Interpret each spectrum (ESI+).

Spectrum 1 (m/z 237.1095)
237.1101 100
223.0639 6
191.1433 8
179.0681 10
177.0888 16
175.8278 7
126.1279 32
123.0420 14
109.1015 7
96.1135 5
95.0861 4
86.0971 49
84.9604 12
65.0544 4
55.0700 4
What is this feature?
Precursor loses C2H4O2 to 177.0888. By mass alone: 109.1015 C8H13+, 95.0861 C7H11+.

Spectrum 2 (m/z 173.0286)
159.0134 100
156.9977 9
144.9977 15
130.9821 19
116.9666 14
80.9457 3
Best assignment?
Precursor loses C2H4 to 144.9977, C3H6 to 130.9821, C4H8 to 116.9666.

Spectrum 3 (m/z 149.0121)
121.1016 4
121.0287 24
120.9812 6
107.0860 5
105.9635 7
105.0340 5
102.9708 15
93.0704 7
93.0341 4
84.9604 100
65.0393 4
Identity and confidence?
Precursor loses C2H6O to 102.9708.

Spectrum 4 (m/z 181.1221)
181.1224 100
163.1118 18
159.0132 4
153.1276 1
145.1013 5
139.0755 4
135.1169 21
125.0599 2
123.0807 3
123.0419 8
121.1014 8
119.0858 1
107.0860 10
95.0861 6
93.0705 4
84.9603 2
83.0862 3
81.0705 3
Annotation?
Precursor loses H2O to 163.1118, 2 H2O to 145.1013, CH2O2 to 135.1169, C2H4O2 to 121.1014. Assigned ions: 163.1118 C11H15O+, 135.1169 C10H15+, 107.0860 C8H11+. Likely Dihydroactinidiolide, CC1(C)CCCC2(C)OC(=O)C=C12 (C11H16O2, [M+H]+). Confidence 0.82.
Candidates for C11H16O2 [M+H]+, with the chance of each: Dihydroactinidiolide, CC1(C)CCCC2(C)OC(=O)C=C12, p=0.82 | not listed, p=0.18

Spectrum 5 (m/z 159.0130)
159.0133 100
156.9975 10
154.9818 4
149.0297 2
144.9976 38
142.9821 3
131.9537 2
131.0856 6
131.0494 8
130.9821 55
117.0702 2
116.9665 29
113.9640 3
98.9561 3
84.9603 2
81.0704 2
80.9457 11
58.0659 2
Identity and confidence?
Likely inorganic or metal-containing ion. Confidence 0.80.

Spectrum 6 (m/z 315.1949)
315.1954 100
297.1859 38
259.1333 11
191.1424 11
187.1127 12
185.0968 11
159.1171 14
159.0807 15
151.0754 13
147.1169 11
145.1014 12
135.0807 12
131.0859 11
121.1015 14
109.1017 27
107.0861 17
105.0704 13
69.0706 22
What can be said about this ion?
Precursor loses H2O to 297.1859, C4H8 to 259.1333. Fragments: 297.1859 C20H25O2+, 109.1017 C8H13+. Likely 4-Oxoretinoic acid, CC(C=CC1=C(C)C(=O)CCC1(C)C)=CC=CC(C)=CC(=O)O (C20H26O3, [M+H]+). Confidence 0.80.
Candidates, with the chance of each: 4-Oxoretinoic acid, CC(C=CC1=C(C)C(=O)CCC1(C)C)=CC=CC(C)=CC(=O)O as [M+H]+, p=0.80 | dihydroxyretinoate, CC(C=CC1=C(C)C(O)CCC1(C)CO)=CC=CC(C)=CC(=O)O as [M+H-H2O]+, p=0.09 | not listed, p=0.11

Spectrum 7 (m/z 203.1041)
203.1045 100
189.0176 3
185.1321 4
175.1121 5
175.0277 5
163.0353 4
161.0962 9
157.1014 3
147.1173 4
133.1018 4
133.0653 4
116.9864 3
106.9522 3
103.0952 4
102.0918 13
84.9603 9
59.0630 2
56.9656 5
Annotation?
The ion is C11H16NaO2+. This ion alone may not settle the call.

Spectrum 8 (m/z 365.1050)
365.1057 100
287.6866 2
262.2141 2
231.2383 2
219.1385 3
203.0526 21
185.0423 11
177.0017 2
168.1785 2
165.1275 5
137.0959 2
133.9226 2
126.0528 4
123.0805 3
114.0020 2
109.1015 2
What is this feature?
Precursor loses C6H10O5 to 203.0526, C6H12O6 to 185.0423. Fragment formulas: 203.0526 C6H12NaO6+, 185.0423 C6H10NaO5+, 123.0805 C8H11O+, 109.1015 C8H13+. Ion C12H22NaO11+, likely [M+Na]+ of C12H22O11; structure open. Confidence 0.82.

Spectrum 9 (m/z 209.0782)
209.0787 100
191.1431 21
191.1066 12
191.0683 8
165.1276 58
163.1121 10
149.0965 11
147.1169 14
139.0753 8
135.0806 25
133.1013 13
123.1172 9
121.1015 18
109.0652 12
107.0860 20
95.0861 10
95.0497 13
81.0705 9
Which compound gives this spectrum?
Precursor loses H2O to 191.0683. Tentative composition C9H14NaO4+. The call may need more than this one scan.

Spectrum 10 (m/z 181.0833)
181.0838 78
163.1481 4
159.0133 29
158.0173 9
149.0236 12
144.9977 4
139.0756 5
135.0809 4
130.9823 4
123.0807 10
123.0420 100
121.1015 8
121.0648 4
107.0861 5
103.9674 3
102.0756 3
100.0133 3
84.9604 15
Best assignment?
Peaks explained: 139.0756 C8H11O2+, 123.0807 C8H11O+, 123.0420 C5H8NaO2+. Tentative composition C8H14NaO3+. Confidence 0.87.
Candidates for C8H14O3 [M+Na]+, with the chance of each: 1-hydroxypropyl 2-methylbut-2-enoate, CC=C(C)C(=O)OC(O)CC, p=0.27 | 4-hydroxy-4-methylheptane-2,6-dione, CC(=O)CC(C)(O)CC(C)=O, p=0.09 | 1-hydroxypropyl 3-methylbut-2-enoate, CCC(O)OC(=O)C=C(C)C, p=0.07 | 6-hydroxy-6-methylheptane-2,4-dione, CC(=O)CC(=O)CC(C)(C)O, p=0.06 | not listed, p=0.51

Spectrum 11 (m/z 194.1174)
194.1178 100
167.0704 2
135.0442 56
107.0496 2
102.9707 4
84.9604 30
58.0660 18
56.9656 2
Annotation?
Precursor loses C3H9N to 135.0442. Fragment formulas: 135.0442 C8H7O2+, 58.0660 C3H8N+. Tentatively (4-carboxyphenyl)methyl-trimethylazanium, C[N+](C)(C)Cc1ccc(C(=O)O)cc1 (C11H16NO2, [M]+). Confidence 0.53.
Candidates for C11H16NO2 [M]+, with the chance of each: (4-carboxyphenyl)methyl-trimethylazanium, C[N+](C)(C)Cc1ccc(C(=O)O)cc1, p=0.53 | (3-carboxyphenyl)methyl-trimethylazanium, C[N+](C)(C)Cc1cccc(C(=O)O)c1, p=0.05 | not listed, p=0.42

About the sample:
Acquired on: Q Exactive
Preparation in this study: Chemical standards in plate wells, analysed by LC-MS/MS on a Q Exactive.
Study design: Chemical standards on a plate were run to build reference MS/MS spectra for a GNPS library using the MSMS-Chooser workflow. These are re-run samples from plate 2 after an instrument repair. There is no biological comparison.
Run details: material: chemical standards (plate 2); run type: standard; method: Q Exactive, re-run after instrument repair
Study: MSMS-Chooser - GNPS00002 CORRECT
MassIVE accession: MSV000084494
